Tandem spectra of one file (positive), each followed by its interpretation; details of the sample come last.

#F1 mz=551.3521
(95.083,0.097)
(121.061,0.105) (C6H10NaO+)
(123.119,0.061)
(139.077,0.305)
(167.070,0.426) (C9H11O3+)
(185.080,1.000) (C9H13O4+)
(195.098,0.122) (C9H16NaO3+)
(197.078,0.065)
(207.101,0.087) (C12H15O3+)
(208.066,0.066)
(221.112,0.074)
(223.091,0.081) (C10H16NaO4+)
(225.072,0.133) (C9H14NaO5+)
(226.079,0.080)
(249.183,0.069)
(263.148,0.064) (C12H23O6+)
(265.140,0.061) (C13H22NaO4+)
(267.076,0.076)
(281.133,0.071)
(293.133,0.077)
(379.206,0.225) (C19H32NaO6+)
(437.212,0.185) (C21H34NaO8+)
(439.225,0.112) (C21H36NaO8+)
(489.318,0.095)
(491.332,0.288) (C27H48NaO6+ (loss of C2H4O2))
(492.336,0.095)
(549.330,0.097)
(551.351,0.780) (C29H52NaO8+ (precursor))
C29H52NaO8+; most likely C29H52O8 as [M+Na]+. No structure assigned. Estimated probability 0.78. Retention time: 561 s.

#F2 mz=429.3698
(109.102,0.033)
(135.078,0.024)
(137.097,0.127)
(138.101,0.027)
(165.090,1.000) (C10H13O2+)
(166.094,0.112)
(205.121,0.055) (C13H17O2+)
C29H49O2+; most likely C29H48O2 as [M+H]+. No structure assigned. Likely class: Prenol lipids. Estimated probability 0.85. Retention time: 564 s.
Ranked candidates for C29H48O2 [M+H]+: 0.19 Cc1c(C)c2c(c(C)c1O)CCC(C)(C=CCC(C)CCCC(C)CCCC(C)C)O2 | 0.05 Cc1c(C)c2c(c(C)c1O)CCC(C)(CCCC(C)CCCC(C)CCC1CC1C)O2 | 0.04 C=C(C)C(CCC(C)CCCC(C)C)CCC1(C)CCc2c(C)c(O)c(C)c(C)c2O1 | 0.03 CCCCCCCCCCCCCC=CCC1(C)CCc2c(C)c(O)c(C)c(C)c2O1 | 0.69 something else

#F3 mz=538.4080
(92.053,0.108)
(107.047,0.122) (C7H7O+)
(123.041,0.106)
(145.098,0.113)
(148.111,0.102) (C10H14N+)
(162.129,0.101)
(163.113,0.296)
(164.075,0.112)
(173.096,0.101) (C12H13O+)
(179.065,0.104)
(181.085,0.121) (C10H13O3+)
(181.117,0.132)
(190.121,0.969) (C12H16NO+)
(192.071,0.113)
(193.082,0.213)
(197.075,0.177)
(208.129,0.382)
(209.077,0.101)
(209.123,0.134)
(218.113,0.190)
(219.108,0.094)
(223.089,0.108)
(236.125,1.000)
(237.125,0.100) (C17H17O+)
(251.124,0.095)
(254.138,0.443) (C13H20NO4+)
(255.138,0.151) (C17H19O2+)
(269.130,0.102)
Best ion formula, uncertain: C31H56NO6+. Estimated probability 0.85. Retention time: 579 s.
Ranked candidates for C31H55NO6 [M+H]+: 0.16 Malyngamide E, CCCCCCCC(C)CC(CC=CCCC(=O)NC(COC)C(O)C1=CC(C)C(O)C(C)(C)C1=O)OC | 0.05 CCCCCCCC(C)CC(CC=CCCC(=O)NCC(O)(COC)C1=CC(C)C(O)C(C)(C)C1=O)OC | 0.79 something else

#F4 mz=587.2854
(118.074,0.022)
(127.076,0.033)
(133.102,0.031)
(137.058,0.024)
(137.093,0.023)
(138.063,0.025)
(181.086,0.046) (C10H13O3+)
(193.076,0.024)
(195.096,0.038)
(201.163,0.027)
(209.113,0.033)
(236.154,0.024)
(237.138,0.025)
(239.098,0.029)
(250.113,0.036)
(252.164,0.028)
(255.122,0.056)
(256.153,0.029)
(269.139,0.023)
(271.114,0.024)
(287.143,0.032)
(288.163,0.026)
(299.137,1.000) (C17H19N2O3+)
(300.140,0.242)
(301.155,0.666)
(302.158,0.157)
(329.154,0.036)
(341.154,0.028)
Best ion formula, uncertain: C33H39N4O6+. Estimated probability 0.73. Retention time: 580 s.
Ranked candidates for C33H38N4O6 [M+H]+: 0.42 C=CC1=C(C)C(=O)NC1=Cc1[nH]c(Cc2[nH]c(CC3=NC(=O)C(CC)=C3C)c(C)c2CCC(=O)O)c(CCC(=O)O)c1C | 0.58 something else

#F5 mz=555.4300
(109.103,0.143)
(123.044,0.183) (C7H7O2+)
(137.062,0.096)
(150.126,0.089) (C10H16N+)
(162.127,0.080) (C11H16N+)
(163.110,0.187) (C11H15O+)
(181.083,0.135)
(188.113,0.120)
(190.121,0.338) (C12H16NO+)
(191.105,0.078) (C12H15O2+)
(193.088,0.146)
(194.086,0.081)
(196.103,0.107)
(197.072,0.111)
(218.114,0.134)
(236.128,1.000) (C13H18NO3+)
(237.124,0.183) (C12H17N2O3+)
(251.124,0.098) (C9H19N2O6+)
(252.126,0.164)
(254.139,0.194) (C13H20NO4+)
(255.141,0.167)
(279.124,0.081)
(279.158,0.098) (C16H23O4+)
(303.159,0.083) (C18H23O4+)
(307.192,0.080)
(391.279,0.561) (C19H39N2O6+)
(392.275,0.159)
(443.276,0.083)
Best ion formula, uncertain: C31H59N2O6+. Another ion of the same compound would help confirm this. Estimated probability 0.57. Retention time: 580 s.

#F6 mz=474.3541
(127.073,0.033)
(137.056,0.076)
(153.055,0.033) (C8H9O3+)
(157.079,0.033)
(163.107,0.044)
(175.037,0.044) (C10H7O3+)
(183.066,0.036)
(189.077,0.032)
(230.086,0.050)
(231.091,0.039)
(232.095,0.037) (C13H14NO3+)
(250.106,0.210) (C13H16NO4+)
(251.092,0.040)
(289.104,0.037)
(305.128,0.045)
(305.175,0.055) (C18H25O4+)
(362.228,0.688) (C21H32NO4+)
(363.242,0.078)
(472.322,0.034)
(474.355,1.000) (C29H48NO4+ (precursor))
Best ion formula, uncertain: C29H48NO4+. Estimated probability 0.56. Retention time: 581 s.

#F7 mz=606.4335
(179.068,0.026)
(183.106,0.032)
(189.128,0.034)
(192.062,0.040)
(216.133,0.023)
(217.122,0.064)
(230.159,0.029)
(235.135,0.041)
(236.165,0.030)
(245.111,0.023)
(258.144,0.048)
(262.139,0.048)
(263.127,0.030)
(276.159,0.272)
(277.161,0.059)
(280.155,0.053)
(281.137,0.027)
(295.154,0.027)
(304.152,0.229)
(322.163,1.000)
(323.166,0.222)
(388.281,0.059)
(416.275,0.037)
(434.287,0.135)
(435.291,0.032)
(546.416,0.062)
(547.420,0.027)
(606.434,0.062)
Ranked ion formulas (unconfirmed): C35H60NO7+ (94% of fragment height). Retention time: 602 s.

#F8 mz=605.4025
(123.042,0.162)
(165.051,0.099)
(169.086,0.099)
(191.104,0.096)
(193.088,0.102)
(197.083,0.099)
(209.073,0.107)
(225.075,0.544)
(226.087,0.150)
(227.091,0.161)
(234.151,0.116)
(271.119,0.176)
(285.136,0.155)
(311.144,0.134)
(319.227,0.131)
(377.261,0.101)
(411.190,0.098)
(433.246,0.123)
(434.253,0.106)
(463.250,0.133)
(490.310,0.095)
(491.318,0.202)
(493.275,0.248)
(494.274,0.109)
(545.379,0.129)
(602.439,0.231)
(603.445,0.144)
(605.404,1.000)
Losses from the precursor: C2H4O2 to 545.379. Retention time: 612 s.

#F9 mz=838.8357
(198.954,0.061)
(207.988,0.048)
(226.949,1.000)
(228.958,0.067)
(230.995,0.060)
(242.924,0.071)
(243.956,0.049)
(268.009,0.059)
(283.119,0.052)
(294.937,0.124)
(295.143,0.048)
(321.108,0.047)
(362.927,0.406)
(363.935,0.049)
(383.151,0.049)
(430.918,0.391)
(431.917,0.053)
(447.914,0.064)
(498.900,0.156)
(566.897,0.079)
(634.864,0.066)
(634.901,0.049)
Reads as salt cluster ion (C12H8O20F6Na11+). Estimated probability 0.89. Retention time: 793 s.

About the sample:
The study covers: Homo sapiens, Bacteria
Mass spectrometer: Orbitrap Fusion
Preparation in this study: Fecal samples; TMT MS3 quantitative proteomics on Orbitrap Fusion; metabolomics by LC-MS/MS on Bruker Maxis qTOF.
Title: UC Severity Multiomics MSV000082094
